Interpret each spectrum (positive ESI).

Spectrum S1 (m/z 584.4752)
Masse 83.087, Int. 3;
Masse 85.077, Int. 3;
Masse 85.102, Int. 14 [C6H13+];
Masse 87.045, Int. 4 [C4H7O2+];
Masse 89.060, Int. 100 [C4H9O2+];
Masse 97.102, Int. 4 [C7H13+];
Masse 117.092, Int. 7 [C6H13O2+];
Masse 133.086, Int. 65 [C6H13O3+];
Masse 177.112, Int. 23 [C8H17O4+];
Masse 283.179, Int. 3;
Masse 371.234, Int. 13;
Masse 567.456, Int. 10;
Masse 568.460, Int. 4
ID: Tentatively CCCCCCCCCCCCCCOCCOCCOCCOCCOCCOCCOCCOCCO or a related isomer (C30H62O9, [M+NH4]+). Class: Organooxygen compounds. RT = 5.8 min.
Candidates for C30H62O9 [M+NH4]+, with the chance of each: 65% CCCCCCCCCCCCCCOCCOCCOCCOCCOCCOCCOCCOCCO; 35% not listed

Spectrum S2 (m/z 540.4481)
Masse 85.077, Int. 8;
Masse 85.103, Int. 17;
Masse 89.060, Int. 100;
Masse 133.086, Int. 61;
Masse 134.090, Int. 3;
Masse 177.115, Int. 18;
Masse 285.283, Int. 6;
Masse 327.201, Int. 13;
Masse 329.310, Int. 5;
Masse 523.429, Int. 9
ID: Tentatively CCCCCCCCCCCCCCOCCOCCOCCOCCOCCOCCOCCO or a related isomer (C28H58O8, [M+NH4]+). Class: Organooxygen compounds. RT = 5.8 min.
Candidates for C28H58O8 [M+NH4]+, with the chance of each: 52% CCCCCCCCCCCCCCOCCOCCOCCOCCOCCOCCOCCO; 48% not listed

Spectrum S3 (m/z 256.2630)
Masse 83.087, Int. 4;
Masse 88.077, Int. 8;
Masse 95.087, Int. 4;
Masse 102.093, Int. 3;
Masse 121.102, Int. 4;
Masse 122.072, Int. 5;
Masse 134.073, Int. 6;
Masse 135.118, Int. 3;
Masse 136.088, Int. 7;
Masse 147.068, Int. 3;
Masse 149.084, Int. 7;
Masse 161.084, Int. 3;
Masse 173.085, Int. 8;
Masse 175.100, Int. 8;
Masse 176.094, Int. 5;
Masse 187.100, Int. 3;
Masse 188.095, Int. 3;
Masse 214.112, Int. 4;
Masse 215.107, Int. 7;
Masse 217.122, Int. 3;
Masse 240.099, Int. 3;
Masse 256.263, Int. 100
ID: The ion is C16H34NO+. This scan alone may not settle the call. RT = 5.8 min

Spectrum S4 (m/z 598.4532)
Masse 85.102, Int. 37 [C6H13+];
Masse 89.060, Int. 100 [C4H9O2+];
Masse 97.102, Int. 9 [C7H13+];
Masse 99.118, Int. 6 [C7H15+];
Masse 111.118, Int. 6;
Masse 114.104, Int. 7;
Masse 117.092, Int. 14 [C6H13O2+];
Masse 133.086, Int. 64 [C6H13O3+];
Masse 151.101, Int. 6;
Masse 177.114, Int. 28;
Masse 271.263, Int. 8;
Masse 371.231, Int. 7;
Masse 598.461, Int. 30 [C30H64NO10+ (precursor)]
ID: Likely formula C30H60O10 ([M+NH4]+, ion C30H64NO10+). This scan alone may not settle the call. RT = 5.8 min.
Candidates for C30H60O10 [M+NH4]+, with the chance of each: 49% CCCCCCCCCCCCCCOCCOCCOCCOCCOCCOCCOCCOCC(=O)O; 51% not listed

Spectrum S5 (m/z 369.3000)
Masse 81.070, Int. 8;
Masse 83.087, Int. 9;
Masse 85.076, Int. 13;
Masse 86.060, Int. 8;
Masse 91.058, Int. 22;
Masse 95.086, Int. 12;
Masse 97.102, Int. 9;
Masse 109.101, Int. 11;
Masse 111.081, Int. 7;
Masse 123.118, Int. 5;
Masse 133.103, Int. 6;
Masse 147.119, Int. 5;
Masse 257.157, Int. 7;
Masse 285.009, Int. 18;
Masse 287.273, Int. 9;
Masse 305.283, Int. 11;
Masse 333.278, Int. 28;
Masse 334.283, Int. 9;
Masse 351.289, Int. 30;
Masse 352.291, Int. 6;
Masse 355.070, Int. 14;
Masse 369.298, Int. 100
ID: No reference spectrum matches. No formula scored well. Small ions: 111.081 C7H11O+, 109.101 C8H13+, 97.102 C7H13+, 95.086 C7H11+, 86.060 C4H8NO+, 85.076 C4H9N2+, 81.070 C6H9+. RT = 5.8 min

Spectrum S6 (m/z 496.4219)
Masse 85.102, Int. 18 [C6H13+];
Masse 89.060, Int. 100;
Masse 90.064, Int. 6;
Masse 97.102, Int. 5 [C7H13+];
Masse 112.087, Int. 12;
Masse 133.086, Int. 57;
Masse 177.112, Int. 24;
Masse 283.175, Int. 22;
Masse 285.282, Int. 5;
Masse 457.333, Int. 6;
Masse 479.393, Int. 19
ID: Tentatively 3,6,9,12,15,18-Hexaoxadotriacontan-1-ol, CCCCCCCCCCCCCCOCCOCCOCCOCCOCCOCCO or a related isomer (C26H54O7, [M+NH4]+). Class: Organooxygen compounds. RT = 5.8 min.
Candidates for C26H54O7 [M+NH4]+, with the chance of each: 58% 3,6,9,12,15,18-Hexaoxadotriacontan-1-ol, CCCCCCCCCCCCCCOCCOCCOCCOCCOCCOCCO; 42% not listed

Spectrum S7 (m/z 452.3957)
Masse 83.087, Int. 3;
Masse 85.077, Int. 4;
Masse 85.102, Int. 21 [C6H13+];
Masse 89.060, Int. 100;
Masse 90.064, Int. 4;
Masse 97.102, Int. 6 [C7H13+];
Masse 133.086, Int. 64;
Masse 134.091, Int. 7;
Masse 149.025, Int. 9;
Masse 151.099, Int. 7;
Masse 156.140, Int. 8;
Masse 177.114, Int. 9;
Masse 239.149, Int. 33 [C10H23O6+];
Masse 365.220, Int. 11;
Masse 383.229, Int. 7;
Masse 413.263, Int. 12;
Masse 435.368, Int. 25;
Masse 436.379, Int. 7
ID: Tentatively CCCCCCCCCCCCCCOCCOCCOCCOCCOCCO or a related isomer (C24H50O6, [M+NH4]+). Class: Organooxygen compounds. RT = 5.8 min.
Candidates for C24H50O6 [M+NH4]+, with the chance of each: 55% CCCCCCCCCCCCCCOCCOCCOCCOCCOCCO; 45% not listed

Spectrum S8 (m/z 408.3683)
Masse 81.019, Int. 100 [CH5O4+];
Masse 89.060, Int. 41;
Masse 94.027, Int. 36;
Masse 108.042, Int. 11;
Masse 122.059, Int. 8;
Masse 133.086, Int. 13;
Masse 136.075, Int. 11;
Masse 150.089, Int. 13;
Masse 151.098, Int. 8;
Masse 156.138, Int. 29 [C9H18NO+];
Masse 164.105, Int. 14;
Masse 178.122, Int. 15;
Masse 192.136, Int. 10;
Masse 195.122, Int. 17 [C8H19O5+];
Masse 206.151, Int. 14;
Masse 221.175, Int. 31 [C11H25O4+];
Masse 222.182, Int. 7;
Masse 248.166, Int. 7;
Masse 250.177, Int. 88;
Masse 251.181, Int. 13;
Masse 266.173, Int. 11;
Masse 391.342, Int. 11 [C22H47O5+ (loss of NH3)]
ID: Ion formula probably C22H50NO5+. RT = 5.8 min

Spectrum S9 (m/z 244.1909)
Masse 81.070, Int. 52 [C6H9+];
Masse 83.086, Int. 55 [C6H11+];
Masse 93.070, Int. 19 [C7H9+];
Masse 95.087, Int. 36;
Masse 97.102, Int. 55 [C7H13+];
Masse 107.086, Int. 32 [C8H11+];
Masse 110.072, Int. 10;
Masse 111.080, Int. 17 [C7H11O+];
Masse 121.101, Int. 33 [C9H13+];
Masse 125.096, Int. 11 [C8H13O+];
Masse 161.084, Int. 11;
Masse 163.148, Int. 93 [C12H19+ (loss of CH7NO3)];
Masse 164.152, Int. 13;
Masse 180.177, Int. 21;
Masse 181.159, Int. 65 [C12H21O+ (loss of CH5NO2)];
Masse 182.162, Int. 11;
Masse 198.188, Int. 15;
Masse 202.112, Int. 14;
Masse 209.154, Int. 11 [C13H21O2+ (loss of H2O + NH3)];
Masse 226.180, Int. 100;
Masse 227.187, Int. 19;
Masse 244.191, Int. 14 [C13H26NO3+ (precursor)]
ID: The ion is C13H26NO3+. Class: Fatty Acyls. RT = 5.8 min

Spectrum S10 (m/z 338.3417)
Masse 81.070, Int. 39 [C6H9+];
Masse 83.086, Int. 60 [C6H11+];
Masse 85.102, Int. 16 [C6H13+];
Masse 93.071, Int. 13;
Masse 95.086, Int. 40 [C7H11+];
Masse 97.065, Int. 16 [C6H9O+];
Masse 97.102, Int. 54 [C7H13+];
Masse 100.076, Int. 19 [C5H10NO+];
Masse 107.086, Int. 16 [C8H11+];
Masse 109.101, Int. 30 [C8H13+];
Masse 111.081, Int. 15 [C7H11O+];
Masse 111.118, Int. 28;
Masse 114.092, Int. 23 [C6H12NO+];
Masse 121.101, Int. 24 [C9H13+];
Masse 123.117, Int. 17 [C9H15+];
Masse 128.107, Int. 14 [C7H14NO+];
Masse 135.119, Int. 33;
Masse 149.134, Int. 20;
Masse 163.148, Int. 13 [C12H19+];
Masse 303.304, Int. 30;
Masse 321.314, Int. 35;
Masse 338.341, Int. 100 [C22H44NO+ (precursor)]
ID: Likely formula C22H43NO ([M+H]+, ion C22H44NO+). Class: Fatty Acyls. RT = 5.8 min

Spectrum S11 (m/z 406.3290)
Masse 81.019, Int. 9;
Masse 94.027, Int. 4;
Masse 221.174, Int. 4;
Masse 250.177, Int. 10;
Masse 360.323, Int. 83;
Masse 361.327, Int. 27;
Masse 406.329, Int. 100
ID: The ion is C23H45NNaO3+. Another ion of the same compound would help confirm this. RT = 5.8 min

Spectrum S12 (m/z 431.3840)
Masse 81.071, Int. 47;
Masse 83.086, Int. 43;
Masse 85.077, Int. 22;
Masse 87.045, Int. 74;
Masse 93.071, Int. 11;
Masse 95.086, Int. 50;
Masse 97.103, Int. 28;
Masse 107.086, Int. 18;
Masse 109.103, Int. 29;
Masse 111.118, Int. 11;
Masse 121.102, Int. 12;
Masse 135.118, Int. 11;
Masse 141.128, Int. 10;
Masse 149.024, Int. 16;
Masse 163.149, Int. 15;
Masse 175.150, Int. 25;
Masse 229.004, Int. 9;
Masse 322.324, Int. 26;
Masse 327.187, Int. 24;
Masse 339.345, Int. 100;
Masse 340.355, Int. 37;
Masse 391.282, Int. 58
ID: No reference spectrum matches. No formula scored well. Small ions: 95.086 C7H11+, 87.045 C4H7O2+, 83.086 C6H11+. RT = 5.8 min

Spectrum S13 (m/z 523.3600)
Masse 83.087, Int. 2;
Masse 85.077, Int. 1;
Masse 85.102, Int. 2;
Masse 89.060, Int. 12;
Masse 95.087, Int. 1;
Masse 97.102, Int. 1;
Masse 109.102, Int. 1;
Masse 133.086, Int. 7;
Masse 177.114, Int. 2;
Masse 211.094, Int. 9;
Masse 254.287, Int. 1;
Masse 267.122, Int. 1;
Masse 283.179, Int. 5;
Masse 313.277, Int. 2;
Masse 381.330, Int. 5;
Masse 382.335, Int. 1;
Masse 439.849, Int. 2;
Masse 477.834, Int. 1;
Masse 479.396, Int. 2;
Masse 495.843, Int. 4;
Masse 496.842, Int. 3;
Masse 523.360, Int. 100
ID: The ion is C28H52NaO7+. Another ion of the same compound would help confirm this. RT = 5.9 min

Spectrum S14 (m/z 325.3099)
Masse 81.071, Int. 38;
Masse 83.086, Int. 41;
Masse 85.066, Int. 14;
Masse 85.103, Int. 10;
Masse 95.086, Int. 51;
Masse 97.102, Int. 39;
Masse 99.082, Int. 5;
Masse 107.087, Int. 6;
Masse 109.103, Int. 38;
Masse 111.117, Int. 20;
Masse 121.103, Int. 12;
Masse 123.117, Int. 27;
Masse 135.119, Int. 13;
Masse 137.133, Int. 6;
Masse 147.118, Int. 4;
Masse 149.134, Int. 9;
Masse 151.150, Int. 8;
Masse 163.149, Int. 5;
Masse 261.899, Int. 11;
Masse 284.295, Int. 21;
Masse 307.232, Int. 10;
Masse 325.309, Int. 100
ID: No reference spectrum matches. Ranked ion formulas (unconfirmed): C21H41O2+ (score 0.36, explains 39%). Small ions: 137.133 C10H17+, 123.117 C9H15+, 111.117 C8H15+, 97.102 C7H13+, 95.086 C7H11+, 83.086 C6H11+. RT = 5.9 min

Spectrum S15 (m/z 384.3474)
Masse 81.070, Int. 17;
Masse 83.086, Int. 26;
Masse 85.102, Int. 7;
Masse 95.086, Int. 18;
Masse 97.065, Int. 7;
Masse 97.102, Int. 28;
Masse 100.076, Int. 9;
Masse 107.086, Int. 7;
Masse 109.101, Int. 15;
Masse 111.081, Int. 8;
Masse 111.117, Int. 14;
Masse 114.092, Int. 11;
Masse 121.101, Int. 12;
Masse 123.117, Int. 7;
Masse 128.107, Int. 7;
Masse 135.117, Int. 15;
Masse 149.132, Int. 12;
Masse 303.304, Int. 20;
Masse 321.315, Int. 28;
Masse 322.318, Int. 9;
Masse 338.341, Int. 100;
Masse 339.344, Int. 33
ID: Likely formula C23H45NO3 ([M+H]+, ion C23H46NO3+). RT = 5.9 min

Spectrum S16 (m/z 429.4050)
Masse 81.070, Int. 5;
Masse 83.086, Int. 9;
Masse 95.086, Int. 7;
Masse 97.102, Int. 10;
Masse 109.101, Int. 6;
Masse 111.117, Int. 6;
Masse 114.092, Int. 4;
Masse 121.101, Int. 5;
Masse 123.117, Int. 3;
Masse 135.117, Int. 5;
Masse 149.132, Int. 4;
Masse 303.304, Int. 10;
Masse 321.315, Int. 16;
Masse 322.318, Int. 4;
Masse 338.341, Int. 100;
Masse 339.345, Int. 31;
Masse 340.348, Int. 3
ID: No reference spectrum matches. No formula scored well. Small ions: 111.117 C8H15+, 109.101 C8H13+, 97.102 C7H13+, 95.086 C7H11+, 83.086 C6H11+, 81.070 C6H9+. RT = 5.9 min

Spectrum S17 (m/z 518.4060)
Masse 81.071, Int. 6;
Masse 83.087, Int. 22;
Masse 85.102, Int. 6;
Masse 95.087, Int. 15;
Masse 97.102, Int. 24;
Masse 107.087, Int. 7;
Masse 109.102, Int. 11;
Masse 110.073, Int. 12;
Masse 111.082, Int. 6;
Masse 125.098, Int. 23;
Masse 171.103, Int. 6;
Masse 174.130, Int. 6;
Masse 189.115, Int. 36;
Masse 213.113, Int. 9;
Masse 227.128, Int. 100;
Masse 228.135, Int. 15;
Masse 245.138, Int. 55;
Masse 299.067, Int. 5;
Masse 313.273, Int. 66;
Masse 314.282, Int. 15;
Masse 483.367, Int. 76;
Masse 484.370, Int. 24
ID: The ion is C28H56NO7+. RT = 5.9 min

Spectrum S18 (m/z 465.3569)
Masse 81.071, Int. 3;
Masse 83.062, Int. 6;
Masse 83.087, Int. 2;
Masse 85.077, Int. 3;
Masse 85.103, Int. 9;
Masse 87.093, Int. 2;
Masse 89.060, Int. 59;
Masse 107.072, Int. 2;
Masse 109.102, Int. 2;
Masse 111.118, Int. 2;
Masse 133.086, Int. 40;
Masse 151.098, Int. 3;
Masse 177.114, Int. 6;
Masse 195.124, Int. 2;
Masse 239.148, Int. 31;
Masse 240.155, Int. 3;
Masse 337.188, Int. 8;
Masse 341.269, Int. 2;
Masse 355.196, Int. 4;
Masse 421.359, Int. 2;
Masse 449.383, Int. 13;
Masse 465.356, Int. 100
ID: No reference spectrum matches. No formula scored well. Small ions: 151.098 C7H11N4+, 133.086 C6H13O3+, 89.060 C4H9O2+. RT = 5.9 min

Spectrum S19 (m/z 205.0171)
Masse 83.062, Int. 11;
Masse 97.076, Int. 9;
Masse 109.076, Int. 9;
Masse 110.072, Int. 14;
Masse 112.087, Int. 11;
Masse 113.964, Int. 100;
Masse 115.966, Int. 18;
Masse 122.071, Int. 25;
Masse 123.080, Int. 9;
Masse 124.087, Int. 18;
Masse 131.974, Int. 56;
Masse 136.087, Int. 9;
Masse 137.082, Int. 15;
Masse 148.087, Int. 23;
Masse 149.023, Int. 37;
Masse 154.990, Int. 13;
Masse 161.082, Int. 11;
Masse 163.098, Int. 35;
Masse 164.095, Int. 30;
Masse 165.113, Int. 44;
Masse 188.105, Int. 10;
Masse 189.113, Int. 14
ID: Reads as iron adduct ion (FeC7H9N4+). RT = 5.9 min

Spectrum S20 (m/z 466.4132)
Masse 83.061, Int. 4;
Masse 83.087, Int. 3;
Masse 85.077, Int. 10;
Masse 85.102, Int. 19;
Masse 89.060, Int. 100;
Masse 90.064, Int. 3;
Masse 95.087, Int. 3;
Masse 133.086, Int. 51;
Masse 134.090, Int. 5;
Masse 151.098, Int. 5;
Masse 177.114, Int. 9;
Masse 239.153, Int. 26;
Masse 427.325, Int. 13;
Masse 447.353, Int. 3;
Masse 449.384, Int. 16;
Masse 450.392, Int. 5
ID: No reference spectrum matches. No formula scored well. Small ions: 89.060 C4H9O2+, 85.102 C6H13+. RT = 5.9 min

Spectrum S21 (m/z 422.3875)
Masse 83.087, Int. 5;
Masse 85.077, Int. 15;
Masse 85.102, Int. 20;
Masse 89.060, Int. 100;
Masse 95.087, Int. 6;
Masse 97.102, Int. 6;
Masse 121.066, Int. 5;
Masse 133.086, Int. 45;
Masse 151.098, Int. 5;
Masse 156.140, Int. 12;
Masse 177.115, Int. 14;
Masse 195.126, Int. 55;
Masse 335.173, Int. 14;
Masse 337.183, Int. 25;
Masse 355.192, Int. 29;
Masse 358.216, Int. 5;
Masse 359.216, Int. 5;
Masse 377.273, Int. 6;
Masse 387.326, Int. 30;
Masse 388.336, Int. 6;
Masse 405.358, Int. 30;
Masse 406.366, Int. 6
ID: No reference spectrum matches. No formula scored well. Small ions: 151.098 C7H11N4+, 89.060 C4H9O2+, 85.102 C6H13+. RT = 5.9 min

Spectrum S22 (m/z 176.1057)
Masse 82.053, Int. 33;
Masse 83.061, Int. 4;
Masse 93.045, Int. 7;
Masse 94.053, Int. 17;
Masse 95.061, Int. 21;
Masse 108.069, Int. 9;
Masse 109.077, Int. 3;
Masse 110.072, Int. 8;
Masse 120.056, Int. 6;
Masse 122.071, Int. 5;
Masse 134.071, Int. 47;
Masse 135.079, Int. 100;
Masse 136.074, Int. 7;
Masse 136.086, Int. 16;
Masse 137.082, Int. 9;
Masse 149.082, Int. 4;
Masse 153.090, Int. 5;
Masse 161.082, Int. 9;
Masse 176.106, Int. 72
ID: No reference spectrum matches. No formula scored well. Small ions: 137.082 C6H9N4+, 134.071 C7H8N3+, 120.056 C6H6N3+, 110.072 C5H8N3+. RT = 5.9 min

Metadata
Source given for the study: drinking fountain
Acquired on: Q Exactive
Preparation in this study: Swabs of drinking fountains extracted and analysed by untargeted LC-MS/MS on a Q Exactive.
Material: drinking fountain swab
Setting: public drinking fountain
Data set: Wide MS Course Human Habitat Group 5
